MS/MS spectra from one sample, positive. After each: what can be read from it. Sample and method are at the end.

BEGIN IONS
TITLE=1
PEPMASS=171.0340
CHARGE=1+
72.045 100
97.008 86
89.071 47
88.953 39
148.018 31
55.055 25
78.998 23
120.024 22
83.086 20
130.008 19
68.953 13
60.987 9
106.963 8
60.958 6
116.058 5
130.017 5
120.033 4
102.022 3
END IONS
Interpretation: Fragments with one fitting formula: 55.055 C4H7+. Observed at 333 s.

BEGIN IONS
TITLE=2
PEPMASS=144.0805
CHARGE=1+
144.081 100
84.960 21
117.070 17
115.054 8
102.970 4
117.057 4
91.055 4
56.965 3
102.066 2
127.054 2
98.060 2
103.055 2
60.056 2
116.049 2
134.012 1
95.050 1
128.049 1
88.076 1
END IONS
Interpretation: Ion formula C10H10N+; adduct and structure open. May be an in-source fragment. Confidence 0.98. Observed at 331 s.
Annotated peaks: 91.055: C7H7+ (C3H3N lost); 103.055: C8H7+ (C2H3N lost); 115.054: C9H7+ (CH3N lost); 116.049: C8H6N+ (C2H4 lost); 117.057: C8H7N+•; 117.070: C9H9+ (HCN lost); 127.054: C10H7+ (NH3 lost); 128.049: C9H6N+ (CH4 lost); 144.081: C10H10N+ precursor

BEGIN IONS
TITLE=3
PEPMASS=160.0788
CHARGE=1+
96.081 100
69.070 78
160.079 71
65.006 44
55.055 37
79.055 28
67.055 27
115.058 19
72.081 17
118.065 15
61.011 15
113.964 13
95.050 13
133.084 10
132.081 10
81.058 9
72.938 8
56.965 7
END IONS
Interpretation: [M+H]+ of C7H13NOS; best candidate, uncertain: 6-methylsulfinylhexanenitrile, C[S+]([O-])CCCCCC#N. Confidence 0.65. Observed at 334 s.
Annotated peaks: 55.055: C4H7+ (C3H7NOS lost); 61.011: C2H5S+ (C5H9NO lost); 65.006: CH5OS+ (C6H9N lost); 67.055: C5H7+ (C2H7NOS lost); 69.070: C5H9+ (C2H5NOS lost); 72.081: C4H10N+ (C3H4OS lost); 79.055: C6H7+ (CH7NOS lost); 95.050: C6H7O+ (CH7NS lost); 96.081: C6H10N+ (CH4OS lost); 115.058: C6H11S+ (CH3NO lost); 160.079: C7H14NOS+ precursor
Chance of each structure for C7H13NOS [M+H]+: 6-methylsulfinylhexanenitrile, C[S+]([O-])CCCCCC#N (0.65); other (0.35)

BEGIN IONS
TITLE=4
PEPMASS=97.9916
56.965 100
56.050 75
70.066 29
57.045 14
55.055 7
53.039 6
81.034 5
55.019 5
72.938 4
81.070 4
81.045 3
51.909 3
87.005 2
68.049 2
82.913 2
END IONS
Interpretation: Unknown. Observed at 335 s.

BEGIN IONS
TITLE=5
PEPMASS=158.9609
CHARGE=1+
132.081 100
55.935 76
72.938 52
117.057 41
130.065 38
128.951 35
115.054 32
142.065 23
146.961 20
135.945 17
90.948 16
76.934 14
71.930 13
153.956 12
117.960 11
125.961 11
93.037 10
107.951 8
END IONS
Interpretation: Likely inorganic or metal-containing ion. Confidence 0.80. Observed at 330 s.

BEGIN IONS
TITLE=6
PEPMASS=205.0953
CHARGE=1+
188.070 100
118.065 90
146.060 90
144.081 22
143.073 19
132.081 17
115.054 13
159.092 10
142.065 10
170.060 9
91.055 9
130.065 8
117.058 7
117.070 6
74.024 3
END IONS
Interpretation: Likely Tryptophan, NC(Cc1c[nH]c2ccccc12)C(=O)O (C11H12N2O2, [M+H]+). Likely class: Indoles and derivatives. Confidence 0.85. Observed at 328 s.
Annotated peaks: 91.055: C7H7+ (C4H6N2O2 lost); 115.054: C9H7+ (C2H6N2O2 lost); 117.070: C9H9+ (C2H4N2O2 lost); 118.065: C8H8N+ (piece *c1c[nH]c2ccccc12); 130.065: C9H8N+ indolylmethyl (quinolinium); 132.081: C9H10N+ (piece *Cc1c[nH]c2ccccc12); 142.065: C10H8N+ (CH5NO2 lost); 143.073: C10H9N+•; 144.081: C10H10N+ (CH3NO2 lost); 146.060: C9H8NO+ (C2H5NO lost); 159.092: C10H11N2+ tryptophan immonium; 170.060: C11H8NO+ (H2O + NH3 lost); 188.070: C11H10NO2+ (NH3 lost)
Chance of each structure for C11H12N2O2 [M+H]+: Tryptophan, NC(Cc1c[nH]c2ccccc12)C(=O)O (0.85); other (0.15)

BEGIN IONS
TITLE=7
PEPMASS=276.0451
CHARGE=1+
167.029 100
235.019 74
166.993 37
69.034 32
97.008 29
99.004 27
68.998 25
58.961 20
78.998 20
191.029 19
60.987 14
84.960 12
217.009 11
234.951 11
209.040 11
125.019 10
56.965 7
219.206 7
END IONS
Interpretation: Fragments with one fitting formula: 69.034 C4H5O+. Observed at 329 s.

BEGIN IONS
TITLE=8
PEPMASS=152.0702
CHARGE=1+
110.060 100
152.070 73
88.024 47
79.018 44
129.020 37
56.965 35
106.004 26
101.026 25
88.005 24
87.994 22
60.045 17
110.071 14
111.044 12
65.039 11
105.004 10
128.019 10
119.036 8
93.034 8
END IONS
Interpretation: Ion C8H10NO2+, likely [M+H]+ of C8H9NO2; structure open. Confidence 0.77. Observed at 332 s.
Annotated peaks: 60.045: C2H6NO+ (C6H4O lost); 65.039: C5H5+ (C3H5NO2 lost); 79.018: C5H3O+ (C3H7NO lost); 93.034: C6H5O+ (C2H5NO lost); 110.060: C6H8NO+ (C2H2O lost); 111.044: C6H7O2+ (C2H3N lost); 152.070: C8H10NO2+ precursor
Chance of each structure for C8H9NO2 [M+H]+: Acetaminophen, CC(=O)Nc1ccc(O)cc1 (0.24); other (0.76)

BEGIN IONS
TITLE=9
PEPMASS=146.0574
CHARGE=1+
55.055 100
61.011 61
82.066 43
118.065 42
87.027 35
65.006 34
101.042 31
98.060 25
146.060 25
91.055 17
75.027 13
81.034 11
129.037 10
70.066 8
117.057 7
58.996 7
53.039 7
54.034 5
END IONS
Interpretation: Ion formula probably C7H9NNaO+. This spectrum alone may not be enough to confirm it. Observed at 330 s.

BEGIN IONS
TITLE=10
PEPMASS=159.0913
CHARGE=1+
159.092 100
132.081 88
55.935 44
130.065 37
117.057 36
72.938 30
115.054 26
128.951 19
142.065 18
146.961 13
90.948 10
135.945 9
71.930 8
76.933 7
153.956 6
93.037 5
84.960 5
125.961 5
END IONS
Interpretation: Ion formula probably C10H11N2+. Confidence 0.87. Observed at 331 s.
Annotated peaks: 115.054: C9H7+ (CH4N2 lost); 117.057: C8H7N+•; 130.065: C9H8N+ (CH3N lost); 132.081: C9H10N+ (HCN lost); 142.065: C10H8N+ (NH3 lost); 159.092: C10H11N2+ precursor
Chance of each structure for C10H12N2O [M+H-H2O]+: 2-amino-1-(1H-indol-3-yl)ethanol, NCC(O)c1c[nH]c2ccccc12 (0.13); other (0.87)

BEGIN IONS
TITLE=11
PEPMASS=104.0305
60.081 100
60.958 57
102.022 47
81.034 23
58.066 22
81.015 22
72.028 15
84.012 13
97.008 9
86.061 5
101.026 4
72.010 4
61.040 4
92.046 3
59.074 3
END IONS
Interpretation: Unknown. Observed at 336 s.

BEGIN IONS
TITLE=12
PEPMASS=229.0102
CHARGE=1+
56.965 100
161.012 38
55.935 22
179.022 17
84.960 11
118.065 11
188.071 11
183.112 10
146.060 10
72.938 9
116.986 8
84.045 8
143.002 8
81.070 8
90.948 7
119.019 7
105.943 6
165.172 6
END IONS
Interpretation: Not annotated. Observed at 330 s.

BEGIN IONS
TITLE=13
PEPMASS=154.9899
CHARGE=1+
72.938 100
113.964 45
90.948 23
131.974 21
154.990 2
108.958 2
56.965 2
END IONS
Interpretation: Likely inorganic or metal-containing ion. Confidence 0.80. Observed at 334 s.

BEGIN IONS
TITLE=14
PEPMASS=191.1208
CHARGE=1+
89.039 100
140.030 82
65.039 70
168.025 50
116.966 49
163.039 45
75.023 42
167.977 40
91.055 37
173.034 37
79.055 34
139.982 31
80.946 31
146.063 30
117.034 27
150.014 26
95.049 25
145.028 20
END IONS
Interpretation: Precursor loses C2H7N to 146.063. Observed at 335 s.

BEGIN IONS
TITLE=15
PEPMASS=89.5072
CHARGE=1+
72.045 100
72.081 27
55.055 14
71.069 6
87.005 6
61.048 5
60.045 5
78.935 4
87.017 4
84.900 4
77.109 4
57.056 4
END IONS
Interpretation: Unknown. Observed at 330 s.

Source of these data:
Source: Arabidopsis thaliana
Instrument: Q Exactive
This injection: extract: methanol-water (1:1); material: leaves; treatment: wounding; genotype: sulfotransferase 2a mutant; setting: far-red enriched light; time: 0 h after wounding; method: C18 reverse phase, positive ESI, Q Exactive
Dataset: Athaliana WT mutant 0-6h positive mode
